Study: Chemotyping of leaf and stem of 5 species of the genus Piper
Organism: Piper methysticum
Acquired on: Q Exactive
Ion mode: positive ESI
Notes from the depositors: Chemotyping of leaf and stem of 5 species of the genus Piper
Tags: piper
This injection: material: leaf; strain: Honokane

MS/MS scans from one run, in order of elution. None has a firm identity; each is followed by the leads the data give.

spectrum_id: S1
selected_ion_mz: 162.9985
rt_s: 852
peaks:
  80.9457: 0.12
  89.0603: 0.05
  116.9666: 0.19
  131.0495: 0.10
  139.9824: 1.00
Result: Likely inorganic or metal-containing ion.

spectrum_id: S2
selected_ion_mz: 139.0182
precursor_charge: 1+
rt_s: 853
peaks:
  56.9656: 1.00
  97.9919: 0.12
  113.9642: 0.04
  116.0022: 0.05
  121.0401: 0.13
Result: Probably not a sample metabolite as such: calcium adduct ion, CaC4H7N2O+.

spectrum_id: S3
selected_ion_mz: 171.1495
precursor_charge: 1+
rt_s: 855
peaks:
  72.0452: 0.26  # C3H6NO+ (loss of C6H13N)
  72.0814: 0.05  # C4H10N+ (loss of C5H9NO)
  83.0862: 0.06  # C6H11+ (loss of C3H8N2O)
  84.0451: 0.04  # C4H6NO+ (loss of C5H13N)
  88.9532: 0.53
  89.0716: 0.57  # C3H9N2O+ (loss of C6H10)
  106.9637: 0.08
  129.9795: 0.03
  130.0082: 0.04
  130.0500: 0.09
  147.9897: 0.05
  148.0187: 0.06
  153.0909: 0.03
  171.1494: 1.00  # C9H19N2O+ precursor
Result: [M+H]+ of C9H18N2O; best candidate, uncertain: 3-Cyclohexyl-1,1-dimethylurea, CN(C)C(=O)NC1CCCCC1.
Possible structures for C9H18N2O [M+H]+ (probability): 0.52 3-Cyclohexyl-1,1-dimethylurea, CN(C)C(=O)NC1CCCCC1 | 0.48 not listed

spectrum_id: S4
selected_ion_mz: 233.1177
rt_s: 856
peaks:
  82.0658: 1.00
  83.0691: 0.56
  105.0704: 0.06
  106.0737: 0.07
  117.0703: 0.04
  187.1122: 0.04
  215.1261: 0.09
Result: The ion is C14H17O3+. Some main peaks are unassigned, so the spectrum may be mixed.

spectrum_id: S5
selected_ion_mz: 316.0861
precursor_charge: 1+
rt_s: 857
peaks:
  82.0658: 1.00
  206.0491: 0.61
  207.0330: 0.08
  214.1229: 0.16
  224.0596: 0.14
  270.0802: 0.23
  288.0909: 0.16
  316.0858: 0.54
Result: Losses from the precursor: CO to 288.0909, CH2O2 to 270.0802. Formula: undetermined. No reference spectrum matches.

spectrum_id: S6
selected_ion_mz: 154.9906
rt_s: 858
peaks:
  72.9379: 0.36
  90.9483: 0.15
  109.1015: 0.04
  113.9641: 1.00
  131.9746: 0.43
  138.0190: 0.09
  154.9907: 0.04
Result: Likely inorganic or metal-containing ion.

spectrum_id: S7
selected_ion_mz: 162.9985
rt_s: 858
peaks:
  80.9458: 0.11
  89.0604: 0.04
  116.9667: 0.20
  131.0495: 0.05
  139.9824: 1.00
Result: Likely inorganic or metal-containing ion.

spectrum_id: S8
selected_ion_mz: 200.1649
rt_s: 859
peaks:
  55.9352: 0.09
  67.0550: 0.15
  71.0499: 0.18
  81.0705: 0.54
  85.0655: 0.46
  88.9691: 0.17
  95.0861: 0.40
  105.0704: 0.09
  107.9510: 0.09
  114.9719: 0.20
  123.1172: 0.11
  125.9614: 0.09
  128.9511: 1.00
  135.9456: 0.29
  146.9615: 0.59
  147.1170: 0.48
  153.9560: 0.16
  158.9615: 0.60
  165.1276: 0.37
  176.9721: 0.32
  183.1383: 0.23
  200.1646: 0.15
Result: Ion formula probably C11H22NO2+. Some main peaks are unassigned, so the spectrum may be mixed.

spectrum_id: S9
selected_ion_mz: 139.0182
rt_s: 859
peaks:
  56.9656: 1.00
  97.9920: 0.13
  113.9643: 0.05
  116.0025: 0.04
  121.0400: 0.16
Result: Probably not a sample metabolite as such: calcium adduct ion, CaC4H7N2O+.

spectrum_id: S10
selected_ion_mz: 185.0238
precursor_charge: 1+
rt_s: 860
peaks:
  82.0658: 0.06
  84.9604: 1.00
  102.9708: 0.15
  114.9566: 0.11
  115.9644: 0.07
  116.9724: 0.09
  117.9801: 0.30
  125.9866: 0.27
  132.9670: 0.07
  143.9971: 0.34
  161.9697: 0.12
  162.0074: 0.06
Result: Likely inorganic or metal-containing ion.

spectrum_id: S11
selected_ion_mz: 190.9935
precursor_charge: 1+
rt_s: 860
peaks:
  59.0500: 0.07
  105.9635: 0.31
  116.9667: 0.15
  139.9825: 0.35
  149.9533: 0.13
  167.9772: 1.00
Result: Likely inorganic or metal-containing ion.

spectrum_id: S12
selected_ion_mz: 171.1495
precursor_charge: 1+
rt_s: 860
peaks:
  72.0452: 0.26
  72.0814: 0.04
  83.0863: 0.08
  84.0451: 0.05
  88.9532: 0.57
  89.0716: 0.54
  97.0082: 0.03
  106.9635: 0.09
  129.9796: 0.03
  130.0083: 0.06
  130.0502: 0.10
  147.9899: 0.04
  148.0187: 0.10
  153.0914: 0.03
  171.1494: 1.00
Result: The ion is C9H19N2O+.

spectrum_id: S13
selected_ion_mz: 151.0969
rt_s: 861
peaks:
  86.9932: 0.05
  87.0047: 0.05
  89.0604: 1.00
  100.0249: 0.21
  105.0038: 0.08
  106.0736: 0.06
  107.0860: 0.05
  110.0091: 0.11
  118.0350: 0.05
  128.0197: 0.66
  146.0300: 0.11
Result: Likely Triethylene glycol, OCCOCCOCCO (C6H14O4, [M+H]+). Some main peaks are unassigned, so the spectrum may be mixed.

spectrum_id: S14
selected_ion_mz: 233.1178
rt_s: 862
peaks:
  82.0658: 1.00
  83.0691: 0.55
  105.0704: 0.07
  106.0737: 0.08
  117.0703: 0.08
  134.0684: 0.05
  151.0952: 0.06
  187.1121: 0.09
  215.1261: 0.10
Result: The ion is C14H17O3+. Some main peaks are unassigned, so the spectrum may be mixed.

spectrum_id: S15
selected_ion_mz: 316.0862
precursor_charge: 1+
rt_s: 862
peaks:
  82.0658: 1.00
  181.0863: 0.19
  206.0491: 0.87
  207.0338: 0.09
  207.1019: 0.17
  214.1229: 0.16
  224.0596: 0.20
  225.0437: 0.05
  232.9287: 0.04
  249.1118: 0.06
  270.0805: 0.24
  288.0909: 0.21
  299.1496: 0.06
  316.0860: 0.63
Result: Losses from the precursor: CO to 288.0909, CH2O2 to 270.0805. Formula: undetermined. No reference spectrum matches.

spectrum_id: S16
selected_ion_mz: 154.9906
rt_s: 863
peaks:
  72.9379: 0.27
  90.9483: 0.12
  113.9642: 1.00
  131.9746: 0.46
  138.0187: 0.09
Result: Likely inorganic or metal-containing ion.

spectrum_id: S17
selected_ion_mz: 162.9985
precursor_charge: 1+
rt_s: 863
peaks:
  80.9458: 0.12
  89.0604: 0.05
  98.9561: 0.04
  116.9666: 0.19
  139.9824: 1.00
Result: Likely inorganic or metal-containing ion.

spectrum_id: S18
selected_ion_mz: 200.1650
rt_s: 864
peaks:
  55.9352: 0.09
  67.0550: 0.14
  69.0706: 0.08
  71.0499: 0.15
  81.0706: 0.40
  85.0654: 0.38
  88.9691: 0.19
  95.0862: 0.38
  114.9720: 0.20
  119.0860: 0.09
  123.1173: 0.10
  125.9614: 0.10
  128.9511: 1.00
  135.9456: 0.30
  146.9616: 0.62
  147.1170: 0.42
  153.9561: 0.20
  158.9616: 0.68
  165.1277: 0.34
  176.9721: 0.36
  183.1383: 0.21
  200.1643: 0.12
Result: Ion formula probably C11H22NO2+. Some main peaks are unassigned, so the spectrum may be mixed.

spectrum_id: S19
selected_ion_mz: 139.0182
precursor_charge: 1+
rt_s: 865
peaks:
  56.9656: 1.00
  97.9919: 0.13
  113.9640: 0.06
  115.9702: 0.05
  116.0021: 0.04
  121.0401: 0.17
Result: Probably not a sample metabolite as such: calcium adduct ion, CaC4H7N2O+.

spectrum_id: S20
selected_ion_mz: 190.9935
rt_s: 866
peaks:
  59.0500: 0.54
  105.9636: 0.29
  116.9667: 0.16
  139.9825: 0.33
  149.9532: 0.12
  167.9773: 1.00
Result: Likely inorganic or metal-containing ion.

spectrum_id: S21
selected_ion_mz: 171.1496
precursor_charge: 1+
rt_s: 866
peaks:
  72.0452: 0.27  # C3H6NO+ (loss of C6H13N)
  72.0815: 0.05  # C4H10N+ (loss of C5H9NO)
  83.0862: 0.07  # C6H11+ (loss of C3H8N2O)
  84.0449: 0.04  # C4H6NO+ (loss of C5H13N)
  88.9532: 0.66
  89.0716: 0.61  # C3H9N2O+ (loss of C6H10)
  97.0083: 0.03
  106.9637: 0.09
  129.9796: 0.05
  130.0084: 0.06
  130.0502: 0.10
  147.9902: 0.04
  148.0187: 0.07
  171.1494: 1.00  # C9H19N2O+ precursor
Result: The ion is C9H19N2O+.

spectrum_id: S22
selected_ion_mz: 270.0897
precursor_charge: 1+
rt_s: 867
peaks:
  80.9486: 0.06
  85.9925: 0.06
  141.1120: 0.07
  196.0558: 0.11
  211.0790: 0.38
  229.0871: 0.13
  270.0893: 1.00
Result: The ion is C14H17KNO2+. Another ion of the same compound would help confirm this.
